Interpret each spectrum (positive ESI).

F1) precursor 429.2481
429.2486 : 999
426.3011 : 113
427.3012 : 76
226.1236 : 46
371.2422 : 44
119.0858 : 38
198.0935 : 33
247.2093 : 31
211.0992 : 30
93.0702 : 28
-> Small ions: 119.0858 C9H11+, 93.0702 C7H9+. Eluted at 4.3 min.

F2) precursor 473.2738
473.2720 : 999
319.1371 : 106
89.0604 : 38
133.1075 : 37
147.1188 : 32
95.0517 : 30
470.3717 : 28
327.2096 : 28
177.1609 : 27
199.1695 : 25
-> Small ions: 89.0604 C4H9O2+. Often a marker: 89.0604 (polyethylene glycol unit); isomers are possible. Eluted at 4.3 min.

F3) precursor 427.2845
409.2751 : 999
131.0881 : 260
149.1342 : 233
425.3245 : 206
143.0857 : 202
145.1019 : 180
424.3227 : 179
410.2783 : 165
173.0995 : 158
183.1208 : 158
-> Best ion formula, uncertain: C27H39O4+. This scan alone may not settle the call. Eluted at 4.3 min.

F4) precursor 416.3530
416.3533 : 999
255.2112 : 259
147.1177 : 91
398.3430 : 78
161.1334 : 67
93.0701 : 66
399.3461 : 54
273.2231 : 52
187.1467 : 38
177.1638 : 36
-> Tentatively Tomatidine, CC1CCC2(NC1)OC1CC3C4CCC5CC(O)CCC5(C)C4CCC3(C)C1C2C (C27H45NO2, [M+H]+). Class: Steroids and steroid derivatives. Eluted at 4.5 min.
Fragment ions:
416.3533 = precursor
398.3430 = C27H44NO+ (loss of H2O)
273.2231 = C19H29O+ (loss of C8H17NO)
255.2112 = C19H27+ (loss of C8H19NO2)
161.1334 = C12H17+
147.1177 = C11H15+
93.0701 = C7H9+
Chance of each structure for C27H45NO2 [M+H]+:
Tomatidine, CC1CCC2(NC1)OC1CC3C4CCC5CC(O)CCC5(C)C4CCC3(C)C1C2C (0.56)
CC(CN)CCC(=O)C(C)C1CCC2C3CC=C4CC(O)CCC4(C)C3CCC12C (0.05)
CC1=C(CCC(C)CN)OC2CC3C4CCC5CC(O)CCC5(C)C4CCC3(C)C12 (0.04)
something else (0.35)

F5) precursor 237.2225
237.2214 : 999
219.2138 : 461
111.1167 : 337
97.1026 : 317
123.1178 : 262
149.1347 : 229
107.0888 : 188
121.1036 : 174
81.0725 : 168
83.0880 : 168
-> Ion formula C16H29O+; adduct and structure open. Eluted at 4.5 min.

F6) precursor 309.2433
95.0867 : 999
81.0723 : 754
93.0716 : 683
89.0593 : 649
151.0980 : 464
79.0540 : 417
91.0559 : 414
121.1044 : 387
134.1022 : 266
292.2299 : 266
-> Ion formula C19H33O3+; adduct and structure open. Much of the strong signal is not assigned to this ion. Eluted at 4.5 min.

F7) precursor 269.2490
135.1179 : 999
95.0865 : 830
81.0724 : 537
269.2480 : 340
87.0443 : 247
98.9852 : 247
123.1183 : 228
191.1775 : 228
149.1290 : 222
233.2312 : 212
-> Best ion formula, uncertain: C17H33O2+. Eluted at 4.6 min.

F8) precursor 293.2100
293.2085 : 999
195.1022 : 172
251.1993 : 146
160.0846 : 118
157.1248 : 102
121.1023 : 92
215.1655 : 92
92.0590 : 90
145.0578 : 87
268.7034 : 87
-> Losses from the precursor: C2H2O to 251.1993. Eluted at 4.7 min.

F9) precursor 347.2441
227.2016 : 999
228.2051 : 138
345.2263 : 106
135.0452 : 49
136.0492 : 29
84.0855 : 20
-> Tentatively 2-[2-(2-dodecanoyloxyethoxy)ethoxy]acetic acid, CCCCCCCCCCCC(=O)OCCOCCOCC(=O)O or a related isomer (C18H34O6, [M+H]+). Eluted at 5.0 min.
Fragment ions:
227.2016 = C14H27O2+ (loss of C4H8O4)
135.0452 = C8H7O2+
Chance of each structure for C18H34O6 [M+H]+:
2-[2-(2-dodecanoyloxyethoxy)ethoxy]acetic acid, CCCCCCCCCCCC(=O)OCCOCCOCC(=O)O (0.66)
something else (0.34)

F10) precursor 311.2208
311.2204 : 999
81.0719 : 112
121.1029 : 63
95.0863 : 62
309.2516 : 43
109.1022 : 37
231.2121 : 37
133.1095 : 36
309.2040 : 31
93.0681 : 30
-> Small ions: 109.1022 C8H13+, 95.0863 C7H11+. Eluted at 5.0 min.

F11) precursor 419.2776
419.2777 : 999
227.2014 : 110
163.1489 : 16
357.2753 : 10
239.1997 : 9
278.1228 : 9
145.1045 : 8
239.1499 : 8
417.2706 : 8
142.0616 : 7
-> Best ion formula, uncertain: C23H40NaO5+. Another ion of the same compound would help confirm this. Eluted at 5.1 min.
Fragment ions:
419.2777 = precursor
239.1997 = C13H28NaO2+ (loss of C10H12O3)
227.2014 = C14H27O2+ (loss of C9H13NaO3)
163.1489 = C12H19+

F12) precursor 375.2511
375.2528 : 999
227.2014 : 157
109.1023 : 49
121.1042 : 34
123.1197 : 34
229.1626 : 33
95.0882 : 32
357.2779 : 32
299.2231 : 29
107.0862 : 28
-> Small ions: 109.1023 C8H13+, 107.0862 C8H11+. Eluted at 5.1 min.

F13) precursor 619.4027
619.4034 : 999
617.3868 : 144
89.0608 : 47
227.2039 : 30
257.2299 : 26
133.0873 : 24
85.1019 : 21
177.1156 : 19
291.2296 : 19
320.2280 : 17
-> Small ions: 133.0873 C6H13O3+, 89.0608 C4H9O2+, 85.1019 C6H13+. Often a marker: 133.0873 (polyethylene glycol unit), 89.0608 (polyethylene glycol unit); isomers are possible. Eluted at 5.1 min.

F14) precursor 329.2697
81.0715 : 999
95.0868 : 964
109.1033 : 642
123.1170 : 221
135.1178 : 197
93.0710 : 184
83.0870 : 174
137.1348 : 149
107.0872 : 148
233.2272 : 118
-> Best ion formula, uncertain: C19H37O4+. Another ion of the same compound would help confirm this. Eluted at 5.2 min.
Fragment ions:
233.2272 = C17H29+ (loss of C2H8O4)
135.1178 = C10H15+ (loss of C9H22O4)
123.1170 = C9H15+
107.0872 = C8H11+
95.0868 = C7H11+
93.0710 = C7H9+
83.0870 = C6H11+

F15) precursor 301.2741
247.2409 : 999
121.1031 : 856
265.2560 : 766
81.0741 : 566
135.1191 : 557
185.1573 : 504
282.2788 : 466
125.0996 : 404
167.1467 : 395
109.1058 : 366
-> No confident match or formula. Eluted at 5.3 min.

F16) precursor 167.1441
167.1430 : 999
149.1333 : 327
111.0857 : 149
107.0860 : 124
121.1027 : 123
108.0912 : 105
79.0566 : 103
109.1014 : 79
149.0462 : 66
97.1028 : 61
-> Best ion formula, uncertain: C11H19O+. This scan alone may not settle the call. Eluted at 5.3 min.

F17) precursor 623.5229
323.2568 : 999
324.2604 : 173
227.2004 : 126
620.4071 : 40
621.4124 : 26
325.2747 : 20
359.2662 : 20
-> Best ion formula, uncertain: C36H72NaO6+. Eluted at 5.3 min.
Fragment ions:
323.2568 = C18H36NaO3+

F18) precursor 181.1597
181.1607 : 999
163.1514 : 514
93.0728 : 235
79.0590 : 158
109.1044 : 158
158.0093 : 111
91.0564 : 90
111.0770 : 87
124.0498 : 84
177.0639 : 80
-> Ion C12H21O+, likely [M+H]+ of C12H20O; structure open. Eluted at 5.3 min.

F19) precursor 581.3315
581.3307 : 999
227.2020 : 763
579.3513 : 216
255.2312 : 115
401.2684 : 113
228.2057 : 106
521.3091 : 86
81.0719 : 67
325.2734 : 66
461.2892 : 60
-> Losses from the precursor: C6H12O6 to 401.2684. Eluted at 5.3 min.

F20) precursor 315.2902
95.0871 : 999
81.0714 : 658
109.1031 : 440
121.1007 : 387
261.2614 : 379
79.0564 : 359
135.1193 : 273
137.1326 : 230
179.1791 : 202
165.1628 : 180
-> Best ion formula, uncertain: C19H39O3+. Eluted at 5.3 min.

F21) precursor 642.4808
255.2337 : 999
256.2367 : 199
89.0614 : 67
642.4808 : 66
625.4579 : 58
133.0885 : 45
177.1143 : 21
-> Likely CCCCCCCCCCCCCC(=O)OCCOCCOCCOCCOCCOCCOCCOCCOCCO or a close isomer (C32H64O11, [M+NH4]+). Eluted at 5.5 min.
Fragment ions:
642.4808 = precursor
625.4579 = C32H65O11+ (loss of NH3)
255.2337 = C16H31O2+
Chance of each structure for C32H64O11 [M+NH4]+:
CCCCCCCCCCCCCC(=O)OCCOCCOCCOCCOCCOCCOCCOCCOCCO (0.73)
something else (0.27)

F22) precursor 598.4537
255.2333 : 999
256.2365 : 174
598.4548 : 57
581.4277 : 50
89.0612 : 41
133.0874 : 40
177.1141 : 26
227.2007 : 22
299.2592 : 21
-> Likely CCCCCCCCCCCCCC(=O)OCCOCCOCCOCCOCCOCCOCCOCCO or a close isomer (C30H60O10, [M+NH4]+). Eluted at 5.6 min.
Fragment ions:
598.4548 = precursor
581.4277 = C30H61O10+ (loss of NH3)
255.2333 = C16H31O2+
89.0612 = C4H9O2+
Chance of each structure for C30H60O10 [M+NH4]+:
CCCCCCCCCCCCCC(=O)OCCOCCOCCOCCOCCOCCOCCOCCO (0.74)
something else (0.26)

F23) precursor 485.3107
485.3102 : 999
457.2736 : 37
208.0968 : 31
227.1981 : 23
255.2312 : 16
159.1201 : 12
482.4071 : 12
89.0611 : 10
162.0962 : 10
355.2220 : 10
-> Small ions: 89.0611 C4H9O2+. Often a marker: 89.0611 (polyethylene glycol unit); isomers are possible. Eluted at 5.7 min.

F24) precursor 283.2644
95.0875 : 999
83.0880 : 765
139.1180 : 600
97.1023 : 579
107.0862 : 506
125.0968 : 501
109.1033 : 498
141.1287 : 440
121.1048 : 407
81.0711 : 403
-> Ion formula C18H35O2+; adduct and structure open. This scan alone may not settle the call. Much of the strong signal is not assigned to this ion. Eluted at 5.7 min.

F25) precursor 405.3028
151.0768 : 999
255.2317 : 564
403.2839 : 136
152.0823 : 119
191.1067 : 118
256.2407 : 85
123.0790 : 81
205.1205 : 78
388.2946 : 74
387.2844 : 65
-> Best ion formula, uncertain: C25H41O4+. This scan alone may not settle the call. Eluted at 5.8 min.
Fragment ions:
151.0768 = C9H11O2+
Chance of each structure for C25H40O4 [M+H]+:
11'-Carboxy-gamma-chromanol, Cc1c(O)cc2c(c1C)OC(C)(CCCC(C)CCCC(C)CCC(=O)O)CC2 (0.35)
something else (0.65)

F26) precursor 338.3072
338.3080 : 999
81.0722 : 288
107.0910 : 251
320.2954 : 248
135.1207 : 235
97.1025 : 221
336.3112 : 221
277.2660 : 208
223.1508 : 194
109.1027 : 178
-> Best ion formula, uncertain: C21H40NO2+. Eluted at 5.8 min.

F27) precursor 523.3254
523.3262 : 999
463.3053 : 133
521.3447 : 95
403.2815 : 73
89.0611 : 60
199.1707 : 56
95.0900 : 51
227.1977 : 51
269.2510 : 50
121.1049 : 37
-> Losses from the precursor: C2H4O2 to 463.3053. Small ions: 89.0611 C4H9O2+. Often a marker: 89.0611 (polyethylene glycol unit); isomers are possible. Eluted at 5.9 min.

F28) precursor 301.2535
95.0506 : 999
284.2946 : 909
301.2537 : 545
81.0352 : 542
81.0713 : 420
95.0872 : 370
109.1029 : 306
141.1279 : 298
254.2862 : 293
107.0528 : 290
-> Ion formula C21H33O+; adduct and structure open. This scan alone may not settle the call. Much of the strong signal is not assigned to this ion. Eluted at 5.9 min.

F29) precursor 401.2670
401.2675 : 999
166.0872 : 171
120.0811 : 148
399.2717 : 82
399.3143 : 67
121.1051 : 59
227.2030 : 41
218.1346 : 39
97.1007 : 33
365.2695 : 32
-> Small ions: 120.0811 C8H10N+. Often a marker: 120.0811 (phenylalanine immonium); isomers are possible. Eluted at 6.0 min.

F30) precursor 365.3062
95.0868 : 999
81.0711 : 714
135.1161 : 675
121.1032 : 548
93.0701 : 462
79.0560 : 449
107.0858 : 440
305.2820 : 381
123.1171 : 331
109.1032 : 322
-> Ion formula C23H41O3+; adduct and structure open. This scan alone may not settle the call. Eluted at 6.1 min.

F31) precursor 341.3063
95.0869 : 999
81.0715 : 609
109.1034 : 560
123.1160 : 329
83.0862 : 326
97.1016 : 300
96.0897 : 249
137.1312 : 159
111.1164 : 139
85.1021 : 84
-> Best ion formula, uncertain: C21H41O3+. Another ion of the same compound would help confirm this. Eluted at 6.5 min.

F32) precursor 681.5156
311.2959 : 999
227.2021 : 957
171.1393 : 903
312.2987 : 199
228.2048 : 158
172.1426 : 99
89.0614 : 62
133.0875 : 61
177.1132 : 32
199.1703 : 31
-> Tentatively CCCCCCCCCCCCCCCCCC(=O)OCCOCCOCCOCCOCCOCCOCCOCCOCCO or a related isomer (C36H72O11, [M+H]+). Eluted at 6.9 min.
Fragment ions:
311.2959 = C20H39O2+
227.2021 = C14H27O2+
171.1393 = C10H19O2+
133.0875 = C6H13O3+
Chance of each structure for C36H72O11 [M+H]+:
CCCCCCCCCCCCCCCCCC(=O)OCCOCCOCCOCCOCCOCCOCCOCCOCCO (0.54)
something else (0.46)

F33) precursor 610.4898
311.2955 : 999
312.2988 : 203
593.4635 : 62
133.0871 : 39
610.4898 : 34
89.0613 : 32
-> Tentatively CCCCCCCCCCCCCCCCCC(=O)OCCOCCOCCOCCOCCOCCOCCO or a related isomer (C32H64O9, [M+NH4]+). Eluted at 6.9 min.
Fragment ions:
610.4898 = precursor
593.4635 = C32H65O9+ (loss of NH3)
311.2955 = C20H39O2+
Chance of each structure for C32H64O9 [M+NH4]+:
CCCCCCCCCCCCCCCCCC(=O)OCCOCCOCCOCCOCCOCCOCCO (0.58)
something else (0.42)

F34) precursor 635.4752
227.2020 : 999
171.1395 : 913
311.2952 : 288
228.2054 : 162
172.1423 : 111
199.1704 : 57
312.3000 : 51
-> Tentatively CCCCCCCCCCCC(=O)OCCOCCOCCOCCOCCOCCOCCOC(=O)CCCCCCC or a related isomer (C34H66O10, [M+H]+). Eluted at 7.0 min.
Fragment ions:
311.2952 = C20H39O2+
227.2020 = C14H27O2+
199.1704 = C12H23O2+
171.1395 = C10H19O2+
Chance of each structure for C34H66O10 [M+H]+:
CCCCCCCCCCCC(=O)OCCOCCOCCOCCOCCOCCOCCOC(=O)CCCCCCC (0.69)
something else (0.31)

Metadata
Species: Homo sapiens
Acquired on: maXis
Run details: extract: 90% ethanol-water; material: feces (swab extract)
Dataset: AMG Veg 500 09222016
Tags: fecal, American Gut, plant eaters
